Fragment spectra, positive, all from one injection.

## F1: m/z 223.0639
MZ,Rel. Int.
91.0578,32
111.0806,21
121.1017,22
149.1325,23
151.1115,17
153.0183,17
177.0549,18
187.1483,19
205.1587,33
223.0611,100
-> Likely metal adduct ion. This scan alone may not settle the call. Estimated probability 0.82. RT = 146 s

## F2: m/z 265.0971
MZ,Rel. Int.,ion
185.0709,1,C11H9N2O+
206.0837,19,C14H10N2+•
207.0916,4,C14H11N2+
219.0915,3,C15H11N2+
235.0864,3,C15H11N2O+
247.0863,14,C16H11N2O+
265.0968,100,C16H13N2O2+ precursor
-> Likely Perlolyrine, OCc1ccc(-c2nccc3c2[nH]c2ccccc23)o1 (C16H12N2O2, [M+H]+). Estimated probability 0.73. RT = 147 s.
Possible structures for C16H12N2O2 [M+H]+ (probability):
- 73% Perlolyrine, OCc1ccc(-c2nccc3c2[nH]c2ccccc23)o1
- 27% something else

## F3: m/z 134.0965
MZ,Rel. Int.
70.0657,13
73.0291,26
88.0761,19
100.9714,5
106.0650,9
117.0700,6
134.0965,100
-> Ion formula C9H12N+; adduct and structure open. RT = 148 s

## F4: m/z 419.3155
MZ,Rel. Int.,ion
57.0706,45,C4H9+
71.0861,100,C5H11+
74.0968,4,
85.1016,43,C6H13+
149.0232,93,C8H5O3+
215.1701,4,
239.8490,5,
379.1553,4,
-> Ion C26H43O4+, likely [M+H]+ of C26H42O4; structure open. Likely class: Benzene and substituted derivatives. Estimated probability 0.97. RT = 150 s.
Possible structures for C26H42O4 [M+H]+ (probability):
- 30% Diisononyl phthalate, CC(C)CCCCCCOC(=O)c1ccccc1C(=O)OCCCCCCC(C)C
- 5% Bis(3,5,5-trimethylhexyl) phthalate, CC(CCOC(=O)c1ccccc1C(=O)OCCC(C)CC(C)(C)C)CC(C)(C)C
- 3% bis(2,4-dimethylheptyl) benzene-1,2-dicarboxylate, CCCC(C)CC(C)COC(=O)c1ccccc1C(=O)OCC(C)CC(C)CCC
- 62% something else

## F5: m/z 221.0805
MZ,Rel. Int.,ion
73.0475,8,
91.0579,24,
109.0283,1,C6H5O2+
147.0806,1,C10H11O+
175.0756,5,C11H11O2+
177.0542,2,C10H9O3+
191.0701,19,C11H11O3+
203.0700,6,C12H11O3+
206.0571,4,C11H10O4+•
221.0808,100,C12H13O4+ precursor
-> Ion C12H13O4+, likely [M+H]+ of C12H12O4; structure open. Estimated probability 0.92. RT = 152 s

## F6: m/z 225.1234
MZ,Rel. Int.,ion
50.0541,4,
87.9606,4,
95.0604,8,C5H7N2+
151.1225,5,C9H15N2+
179.0698,5,C10H11O3+
179.1174,34,C10H15N2O+
181.1334,16,C10H17N2O+
225.1232,100,C11H17N2O3+ precursor
-> Ion C11H17N2O3+, likely [M+H]+ of C11H16N2O3; structure open. Estimated probability 0.90. RT = 152 s

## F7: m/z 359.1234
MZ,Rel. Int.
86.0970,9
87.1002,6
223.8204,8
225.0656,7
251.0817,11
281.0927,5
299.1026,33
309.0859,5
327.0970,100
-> Mass differences fit CH4O to 327.0970, C2H4O2 to 299.1026. Low-mass fragments fit 86.0970 C5H12N+. Ranked ion formulas (unconfirmed): C14H25NaO7P+ (69% of fragment height). RT = 153 s

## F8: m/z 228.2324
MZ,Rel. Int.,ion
69.0706,14,C5H9+
86.0969,100,C5H12N+
87.0443,9,
114.0553,21,
115.0394,22,
182.0964,11,
182.1175,15,
228.2321,96,C14H30NO+ precursor
-> Ion C14H30NO+, likely [M+H]+ of C14H29NO; structure open. Estimated probability 0.74. RT = 154 s

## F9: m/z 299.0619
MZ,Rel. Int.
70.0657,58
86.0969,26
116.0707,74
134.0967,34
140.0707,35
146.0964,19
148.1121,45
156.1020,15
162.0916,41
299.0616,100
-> Low-mass fragments fit 86.0969 C5H12N+, 70.0657 C4H8N+. Commonly read as 86.0969 (leucine or isoleucine immonium), 70.0657 (proline immonium), though other structures fit. RT = 155 s

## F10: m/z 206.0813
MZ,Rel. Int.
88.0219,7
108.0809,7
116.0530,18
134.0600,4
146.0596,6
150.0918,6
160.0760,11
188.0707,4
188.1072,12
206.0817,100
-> Best ion formula, uncertain: C11H12NO3+. RT = 155 s

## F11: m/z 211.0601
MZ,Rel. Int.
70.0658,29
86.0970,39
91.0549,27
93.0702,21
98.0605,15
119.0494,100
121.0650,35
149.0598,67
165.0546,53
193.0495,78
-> Mass differences fit H2O to 193.0495, CH2O2 to 165.0546. Low-mass fragments fit 121.0650 C8H9O+, 93.0702 C7H9+, 91.0549 C7H7+. Commonly read as 91.0549 (benzyl or tropylium), though other structures fit. RT = 157 s

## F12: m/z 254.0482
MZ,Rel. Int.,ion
52.0532,3,
56.9654,4,
191.0408,18,C10H9NOS+•
196.0436,7,C9H10NO2S+
236.0375,47,C11H10NO3S+
236.0622,5,
236.0897,3,
249.0638,7,
254.0479,100,C11H12NO4S+ precursor
-> Best ion formula, uncertain: C11H12NO4S+. Estimated probability 0.53. RT = 157 s

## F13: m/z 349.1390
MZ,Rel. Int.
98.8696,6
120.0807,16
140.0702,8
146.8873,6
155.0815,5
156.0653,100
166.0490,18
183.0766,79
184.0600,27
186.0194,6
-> Low-mass fragments fit 155.0815 C7H11N2O2+, 120.0807 C8H10N+. Commonly read as 120.0807 (phenylalanine immonium), though other structures fit. RT = 159 s

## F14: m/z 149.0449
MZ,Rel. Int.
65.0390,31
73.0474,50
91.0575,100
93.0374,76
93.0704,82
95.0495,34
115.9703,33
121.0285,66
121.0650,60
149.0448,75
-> Low-mass fragments fit 95.0495 C6H7O+. RT = 161 s

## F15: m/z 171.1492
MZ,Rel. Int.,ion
55.0549,31,C4H7+
72.0450,84,C3H6NO+
81.0702,4,C6H9+
83.0861,39,C6H11+
89.0714,100,C3H9N2O+
97.1017,11,C7H13+
100.1125,13,C6H14N+
107.0857,4,C8H11+
125.0963,6,C8H13O+
171.1492,82,C9H19N2O+ precursor
-> Ion C9H19N2O+, likely [M+H]+ of C9H18N2O; structure open. Estimated probability 0.88. RT = 164 s.
Possible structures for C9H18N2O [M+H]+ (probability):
- 27% 3-Cyclohexyl-1,1-dimethylurea, CN(C)C(=O)NC1CCCCC1
- 73% something else

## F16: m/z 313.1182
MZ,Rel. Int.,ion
91.0547,25,C7H7+
105.0702,12,C8H9+
108.0446,13,C6H6NO+
120.0445,29,C7H6NO+
132.0808,100,C9H10N+
148.0393,58,C8H6NO2+
194.0969,8,C14H12N+
211.1217,21,
239.1180,72,C15H15N2O+
267.1123,67,C16H15N2O2+
-> Ion C17H17N2O4+, likely [M+H]+ of C17H16N2O4; structure open. Estimated probability 0.87. RT = 164 s

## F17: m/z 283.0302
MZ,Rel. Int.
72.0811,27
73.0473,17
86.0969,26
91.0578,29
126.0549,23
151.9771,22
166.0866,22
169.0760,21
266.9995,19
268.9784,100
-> Low-mass fragments fit 72.0811 C4H10N+. RT = 166 s

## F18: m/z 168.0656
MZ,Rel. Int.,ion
68.0501,4,C4H6N+
80.0499,4,C5H6N+
81.0340,6,C5H5O+
116.9663,5,
122.0602,6,C7H8NO+
122.0967,33,
126.0551,8,C6H8NO2+
139.9824,4,
150.0550,28,C8H8NO2+
168.0656,100,C8H10NO3+ precursor
-> Ion C8H10NO3+, likely [M+H]+ of C8H9NO3; structure open. Estimated probability 0.97. RT = 167 s

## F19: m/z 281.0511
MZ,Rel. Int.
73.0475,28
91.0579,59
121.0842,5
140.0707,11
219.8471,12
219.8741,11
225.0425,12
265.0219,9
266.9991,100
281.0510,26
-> Likely siloxane background ion. Estimated probability 0.95. RT = 170 s

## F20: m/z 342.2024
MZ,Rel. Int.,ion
69.0702,4,C5H9+
86.0969,100,C5H12N+
98.0242,11,C4H4NO2+
115.0507,8,C4H7N2O2+
132.1020,31,C6H14NO2+
183.1128,41,C9H15N2O2+
211.1070,6,
-> Ion C16H28N3O5+, likely [M+H]+ of C16H27N3O5; structure open. Estimated probability 0.78. RT = 170 s.
Possible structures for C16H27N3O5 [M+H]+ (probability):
- 9% CC(C)CC(NC(=O)C(NC(=O)C1CCC(=O)N1)C(C)C)C(=O)O (in silico)
- 4% CCC(C)C(NC(=O)C(NC(=O)C1CCC(=O)N1)C(C)C)C(=O)O (in silico)
- 87% something else

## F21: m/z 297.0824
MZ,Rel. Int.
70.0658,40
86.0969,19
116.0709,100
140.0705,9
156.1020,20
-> Low-mass fragments fit 140.0705 C7H10NO2+, 116.0709 C5H10NO2+, 86.0969 C5H12N+. Commonly read as 86.0969 (leucine or isoleucine immonium), though other structures fit. RT = 171 s

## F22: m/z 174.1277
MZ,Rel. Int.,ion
96.0447,3,
118.0654,5,C8H8N+
118.0735,8,
132.0807,23,C9H10N+
144.0810,3,C10H10N+
145.0890,3,C10H11N+•
146.0683,9,
158.0969,4,C11H12N+
159.1043,5,C11H13N+•
174.1278,100,C12H16N+ precursor
-> Ion C12H16N+, likely [M+H]+ of C12H15N; structure open. Estimated probability 0.78. RT = 171 s.
Possible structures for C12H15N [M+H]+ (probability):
- 23% 2,2,4-Trimethyl-1,2-dihydroquinoline, CC1=CC(C)(C)Nc2ccccc21
- 77% something else

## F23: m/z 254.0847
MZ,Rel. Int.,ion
94.0653,9,C6H8N+
117.0370,56,C5H9OS+
118.0655,30,C8H8N+
120.0806,13,C8H10N+
145.0320,45,C6H9O2S+
146.0601,47,C9H8NO+
166.0687,21,C9H12NS+
178.0862,100,C10H12NO2+
226.0884,17,
254.0830,13,C12H16NO3S+ precursor
-> Best ion formula, uncertain: C12H16NO3S+. Estimated probability 0.68. RT = 171 s

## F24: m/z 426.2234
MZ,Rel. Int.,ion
55.0549,6,C4H7+
70.0658,29,C4H8N+
72.0814,100,C4H10N+
116.0708,94,C5H10NO2+
184.0968,9,C9H14NO3+
215.1386,4,C10H19N2O3+
223.0390,6,
-> Best ion formula, uncertain: C20H32N3O7+. Estimated probability 0.58. RT = 172 s

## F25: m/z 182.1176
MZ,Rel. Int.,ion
57.0341,20,C3H5O+
108.0808,9,C7H10N+
114.0552,7,C5H8NO2+
116.9663,36,
136.0758,13,C8H10NO+
139.9822,44,
156.9977,8,
164.0708,12,
164.1070,100,C10H14NO+
182.1175,10,C10H16NO2+ precursor
-> Ion C10H16NO2+, likely [M+H]+ of C10H15NO2; structure open. Estimated probability 0.73. RT = 173 s.
Possible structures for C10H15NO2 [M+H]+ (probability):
- 14% Etilefrine, CCNCC(O)c1cccc(O)c1
- 86% something else

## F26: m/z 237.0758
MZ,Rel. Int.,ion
105.0704,7,C8H9+
106.0733,9,
121.0848,16,
163.0392,56,C9H7O3+
163.0751,36,C10H11O2+
177.0182,95,C9H5O4+
191.0339,65,C10H7O4+
191.0704,21,C11H11O3+
213.9216,12,
219.0651,100,C12H11O4+
-> Tentatively Orthosporin, CC(O)Cc1cc2cc(O)cc(O)c2c(=O)o1 (C12H12O5, [M+H]+). Likely class: Isocoumarins and derivatives. Estimated probability 0.65. RT = 176 s.
Possible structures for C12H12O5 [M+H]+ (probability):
- 65% Orthosporin, CC(O)Cc1cc2cc(O)cc(O)c2c(=O)o1
- 35% something else

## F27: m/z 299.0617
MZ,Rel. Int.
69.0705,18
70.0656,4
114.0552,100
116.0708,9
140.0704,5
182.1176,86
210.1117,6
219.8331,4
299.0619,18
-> Best ion formula, uncertain: C12H16N2O3PS+. This scan alone may not settle the call. RT = 176 s

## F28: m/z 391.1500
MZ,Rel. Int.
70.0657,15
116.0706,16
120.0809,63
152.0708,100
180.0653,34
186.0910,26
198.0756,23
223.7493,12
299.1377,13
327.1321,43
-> Ranked ion formulas (unconfirmed): C19H23N2O7+ (68% of fragment height). Top candidate: [M+H]+ of C19H22N2O7. If C19H23N2O7+: fragment formulas: 198.0756 C9H12NO4+, 186.0910 C12H12NO+, 180.0653 C9H10NO3+, 152.0708 C8H10NO2+, 120.0809 C8H10N+, 116.0706 C5H10NO2+, 70.0657 C4H8N+. RT = 177 s

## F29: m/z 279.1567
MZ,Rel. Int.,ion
135.0415,6,C6H8NaO2+
167.0676,9,C7H12NaO3+
205.8714,4,
217.1566,38,C13H22NaO+
221.8769,10,
221.9010,8,
279.1559,100,C14H24NaO4+ precursor
-> Best ion formula, uncertain: C14H24NaO4+. Estimated probability 0.85. RT = 178 s

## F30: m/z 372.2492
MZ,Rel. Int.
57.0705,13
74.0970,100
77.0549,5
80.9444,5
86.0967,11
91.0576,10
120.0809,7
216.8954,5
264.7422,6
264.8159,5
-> Low-mass fragments fit 120.0809 C8H10N+, 86.0967 C5H12N+, 74.0970 C4H12N+. Ranked ion formulas (unconfirmed): C18H34N3O5+ (44% of fragment height). RT = 179 s

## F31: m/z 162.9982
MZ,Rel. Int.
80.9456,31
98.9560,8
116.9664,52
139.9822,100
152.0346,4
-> Likely inorganic or metal-containing ion. Estimated probability 0.80. RT = 179 s

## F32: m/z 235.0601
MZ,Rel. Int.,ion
57.0704,11,
179.1067,10,
193.0497,100,C10H9O4+
235.0589,10,C12H11O5+ precursor
-> Ion C12H11O5+, likely [M+H]+ of C12H10O5; structure open. Estimated probability 0.72. RT = 180 s

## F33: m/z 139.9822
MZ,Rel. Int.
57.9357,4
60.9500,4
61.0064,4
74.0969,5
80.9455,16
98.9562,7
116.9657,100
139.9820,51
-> Likely inorganic or metal-containing ion. This scan alone may not settle the call. Estimated probability 0.78. RT = 180 s

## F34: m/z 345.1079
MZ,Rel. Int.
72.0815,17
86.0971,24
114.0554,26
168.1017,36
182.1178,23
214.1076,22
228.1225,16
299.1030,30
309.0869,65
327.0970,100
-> Ion C17H17N2O6+, likely [M+H]+ of C17H16N2O6; structure open. RT = 181 s

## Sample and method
The study covers: Botrytis cinerea, Bacillus subtilis
Instrument: Q Exactive HF
Study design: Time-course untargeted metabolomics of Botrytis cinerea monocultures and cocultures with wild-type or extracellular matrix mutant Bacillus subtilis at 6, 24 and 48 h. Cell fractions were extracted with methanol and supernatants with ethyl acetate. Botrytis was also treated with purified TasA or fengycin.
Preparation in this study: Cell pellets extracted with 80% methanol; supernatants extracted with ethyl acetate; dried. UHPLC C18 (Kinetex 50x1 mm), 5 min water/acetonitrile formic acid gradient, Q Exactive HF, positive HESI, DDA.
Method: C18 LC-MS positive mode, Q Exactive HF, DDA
Project: Botrytis-Bacillus - Interaction
